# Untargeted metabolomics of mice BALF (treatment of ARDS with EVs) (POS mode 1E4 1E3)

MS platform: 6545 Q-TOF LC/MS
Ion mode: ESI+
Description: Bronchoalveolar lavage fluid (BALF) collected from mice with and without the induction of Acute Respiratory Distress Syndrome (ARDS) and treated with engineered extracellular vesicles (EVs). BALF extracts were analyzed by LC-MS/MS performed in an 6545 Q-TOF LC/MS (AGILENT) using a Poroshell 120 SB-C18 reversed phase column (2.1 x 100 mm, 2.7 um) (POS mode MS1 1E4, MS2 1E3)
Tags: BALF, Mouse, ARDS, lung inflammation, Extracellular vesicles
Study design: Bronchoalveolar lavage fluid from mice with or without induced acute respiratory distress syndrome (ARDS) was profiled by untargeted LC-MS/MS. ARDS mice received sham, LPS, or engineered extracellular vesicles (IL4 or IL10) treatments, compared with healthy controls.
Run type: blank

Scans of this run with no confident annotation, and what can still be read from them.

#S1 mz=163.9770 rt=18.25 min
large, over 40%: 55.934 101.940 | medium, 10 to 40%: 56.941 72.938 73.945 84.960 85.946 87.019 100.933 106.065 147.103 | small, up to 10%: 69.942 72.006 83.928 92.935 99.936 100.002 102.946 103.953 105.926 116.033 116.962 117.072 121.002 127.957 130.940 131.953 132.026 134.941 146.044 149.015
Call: Likely inorganic or metal-containing ion.

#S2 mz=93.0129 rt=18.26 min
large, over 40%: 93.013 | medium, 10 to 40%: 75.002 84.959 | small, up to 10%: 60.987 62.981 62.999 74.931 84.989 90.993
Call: Tentative composition CH5N2OS+. This scan alone may not settle the call.

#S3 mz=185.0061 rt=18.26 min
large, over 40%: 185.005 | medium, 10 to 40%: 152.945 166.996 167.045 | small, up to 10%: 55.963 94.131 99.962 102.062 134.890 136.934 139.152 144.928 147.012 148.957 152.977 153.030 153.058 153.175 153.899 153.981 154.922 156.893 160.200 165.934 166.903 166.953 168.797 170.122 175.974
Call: Tentative composition C5H6NaO6+. This scan alone may not settle the call.

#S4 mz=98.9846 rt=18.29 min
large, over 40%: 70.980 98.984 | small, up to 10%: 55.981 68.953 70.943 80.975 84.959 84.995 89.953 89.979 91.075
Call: Likely inorganic or metal-containing ion. This scan alone may not settle the call.

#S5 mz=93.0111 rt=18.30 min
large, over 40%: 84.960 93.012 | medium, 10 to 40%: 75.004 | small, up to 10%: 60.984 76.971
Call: Tentative composition CH5N2OS+. This scan alone may not settle the call.

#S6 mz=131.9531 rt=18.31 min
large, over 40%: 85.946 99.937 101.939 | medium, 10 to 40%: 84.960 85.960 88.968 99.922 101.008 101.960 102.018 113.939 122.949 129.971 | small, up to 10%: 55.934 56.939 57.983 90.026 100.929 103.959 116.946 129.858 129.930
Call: Likely inorganic or metal-containing ion.

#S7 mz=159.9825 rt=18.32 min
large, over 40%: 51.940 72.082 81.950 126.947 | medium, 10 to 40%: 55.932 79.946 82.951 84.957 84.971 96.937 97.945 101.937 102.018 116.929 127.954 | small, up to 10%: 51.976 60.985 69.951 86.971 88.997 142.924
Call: Likely inorganic or metal-containing ion.

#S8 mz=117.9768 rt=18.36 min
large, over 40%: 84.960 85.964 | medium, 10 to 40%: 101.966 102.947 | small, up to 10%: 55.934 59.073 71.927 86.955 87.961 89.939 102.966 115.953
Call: Likely inorganic or metal-containing ion.

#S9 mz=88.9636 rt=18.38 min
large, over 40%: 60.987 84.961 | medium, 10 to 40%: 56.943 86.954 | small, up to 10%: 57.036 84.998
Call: Likely inorganic or metal-containing ion.

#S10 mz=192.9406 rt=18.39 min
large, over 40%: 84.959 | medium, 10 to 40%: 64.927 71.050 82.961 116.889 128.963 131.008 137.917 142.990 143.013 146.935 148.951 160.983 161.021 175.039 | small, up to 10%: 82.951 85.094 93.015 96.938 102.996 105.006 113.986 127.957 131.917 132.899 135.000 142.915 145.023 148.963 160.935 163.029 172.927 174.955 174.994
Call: Precursor loses CO2 to 148.951, CH2O2 to 146.935. Formula: undetermined. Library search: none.

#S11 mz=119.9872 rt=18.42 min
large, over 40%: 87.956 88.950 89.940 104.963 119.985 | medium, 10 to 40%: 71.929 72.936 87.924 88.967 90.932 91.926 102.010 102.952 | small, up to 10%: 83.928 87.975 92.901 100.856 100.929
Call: Likely inorganic or metal-containing ion.

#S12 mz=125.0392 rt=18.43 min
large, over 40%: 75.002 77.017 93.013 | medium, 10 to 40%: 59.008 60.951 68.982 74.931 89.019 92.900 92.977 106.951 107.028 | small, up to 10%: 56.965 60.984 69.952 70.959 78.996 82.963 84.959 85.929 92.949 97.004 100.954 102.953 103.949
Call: Likely aluminium adduct ion: AlC2H10O4+.

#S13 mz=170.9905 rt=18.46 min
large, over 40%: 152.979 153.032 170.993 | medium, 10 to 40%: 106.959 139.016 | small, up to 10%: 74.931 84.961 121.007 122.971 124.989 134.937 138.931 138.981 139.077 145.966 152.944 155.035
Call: Likely calcium adduct ion: CaC4H7N2OS+.

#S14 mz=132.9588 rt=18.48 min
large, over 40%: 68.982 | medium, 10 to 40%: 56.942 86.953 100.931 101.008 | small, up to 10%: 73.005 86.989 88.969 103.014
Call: Likely inorganic or metal-containing ion.

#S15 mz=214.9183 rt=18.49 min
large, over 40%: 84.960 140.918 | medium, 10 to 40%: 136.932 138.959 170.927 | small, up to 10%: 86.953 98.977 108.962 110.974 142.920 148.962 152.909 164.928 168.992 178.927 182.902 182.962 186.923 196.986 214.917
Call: Likely inorganic or metal-containing ion.

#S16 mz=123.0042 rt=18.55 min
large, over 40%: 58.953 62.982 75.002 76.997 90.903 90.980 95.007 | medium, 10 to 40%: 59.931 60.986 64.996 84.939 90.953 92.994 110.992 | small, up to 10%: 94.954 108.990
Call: Precursor loses CH2O to 92.994, CH2O2 to 76.997, C2H4O2 to 62.982. Formula: undetermined. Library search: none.
